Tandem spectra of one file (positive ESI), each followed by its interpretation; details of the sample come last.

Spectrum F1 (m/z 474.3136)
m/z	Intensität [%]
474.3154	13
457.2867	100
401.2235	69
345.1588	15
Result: Ion formula probably C28H45NO3P+. This ion alone may not settle the call. Confidence 0.59. RT 3.8 min.
Assigned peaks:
  474.3154 C28H45NO3P+ precursor
  457.2867 C28H42O3P+ (NH3 lost)
  401.2235 C24H34O3P+ (C4H11N lost)

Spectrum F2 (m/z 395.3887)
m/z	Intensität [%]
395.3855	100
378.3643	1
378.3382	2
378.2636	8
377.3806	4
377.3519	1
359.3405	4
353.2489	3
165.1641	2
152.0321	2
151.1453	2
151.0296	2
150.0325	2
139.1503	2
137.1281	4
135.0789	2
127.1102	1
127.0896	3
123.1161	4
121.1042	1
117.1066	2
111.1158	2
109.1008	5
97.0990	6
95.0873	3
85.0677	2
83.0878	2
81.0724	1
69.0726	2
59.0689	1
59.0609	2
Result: Ion formula probably C26H51O2+. This scan alone may not settle the call. RT 3.8 min.

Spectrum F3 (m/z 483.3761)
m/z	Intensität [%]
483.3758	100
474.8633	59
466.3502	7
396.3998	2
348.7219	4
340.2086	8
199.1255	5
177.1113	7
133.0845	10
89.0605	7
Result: Mass differences fit NH3 to 466.3502. Low-mass fragments fit 89.0605 C4H9O2+. RT 3.8 min.

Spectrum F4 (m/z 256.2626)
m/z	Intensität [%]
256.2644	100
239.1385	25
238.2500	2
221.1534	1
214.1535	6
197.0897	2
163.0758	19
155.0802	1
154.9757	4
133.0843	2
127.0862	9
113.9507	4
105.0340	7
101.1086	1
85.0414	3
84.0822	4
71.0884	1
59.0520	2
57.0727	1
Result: Ion formula probably C16H34NO+. RT 3.7 min.

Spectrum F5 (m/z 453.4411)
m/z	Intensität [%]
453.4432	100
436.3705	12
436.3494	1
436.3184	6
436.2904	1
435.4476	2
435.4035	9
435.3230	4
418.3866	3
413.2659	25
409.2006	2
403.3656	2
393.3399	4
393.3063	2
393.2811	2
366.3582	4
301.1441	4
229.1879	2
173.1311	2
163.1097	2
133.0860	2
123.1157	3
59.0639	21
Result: Ion formula probably C28H57N2O2+. This ion alone may not settle the call. RT 3.8 min.

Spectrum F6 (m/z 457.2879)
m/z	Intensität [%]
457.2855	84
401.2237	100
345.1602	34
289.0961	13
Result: Ion C28H42O3P+, likely [M+H]+ of C28H41O3P; structure open. Confidence 0.71. RT 3.8 min.
Assigned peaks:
  457.2855 C28H42O3P+ precursor
  401.2237 C24H34O3P+ (C4H8 lost)
  345.1602 C20H26O3P+
Possible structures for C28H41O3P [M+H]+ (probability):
  CC(C)(C)c1cc(C(C)(C)C)c2op(O)oc3c(C(C)(C)C)cc(C(C)(C)C)cc3c2c1 27%
  not listed 73%

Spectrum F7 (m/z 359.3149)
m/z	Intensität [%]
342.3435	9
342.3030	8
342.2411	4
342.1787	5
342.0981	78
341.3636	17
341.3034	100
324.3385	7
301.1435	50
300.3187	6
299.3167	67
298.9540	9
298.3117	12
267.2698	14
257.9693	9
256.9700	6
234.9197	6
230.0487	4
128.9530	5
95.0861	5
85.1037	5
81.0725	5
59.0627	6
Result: Tentatively the lipid MG 18:0 (C21H42O4, [M+H]+). RT 3.7 min.

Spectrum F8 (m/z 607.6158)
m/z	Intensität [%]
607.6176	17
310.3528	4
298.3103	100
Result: [M+H]+ of C39H78N2O2; a weak lead is N-[(nonadecanoylamino)methyl]nonadecanamide, CCCCCCCCCCCCCCCCCCC(=O)NCNC(=O)CCCCCCCCCCCCCCCCCC or something close to it. Confidence 0.51. RT 3.7 min.
Assigned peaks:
  607.6176 C39H79N2O2+ precursor
  298.3103 C19H40NO+
Possible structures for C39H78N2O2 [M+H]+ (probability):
  N-[(nonadecanoylamino)methyl]nonadecanamide, CCCCCCCCCCCCCCCCCCC(=O)NCNC(=O)CCCCCCCCCCCCCCCCCC 41%
  CCCCCCCCCCCCCCCCCC(=O)N(C)CN(C)C(=O)CCCCCCCCCCCCCCCCC (in silico) 4%
  not listed 55%

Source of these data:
Species: Mus musculus
Strain: C57BL/6
Material: dorsal root ganglia
Time: 24 weeks of age
Treatment: control diet
Data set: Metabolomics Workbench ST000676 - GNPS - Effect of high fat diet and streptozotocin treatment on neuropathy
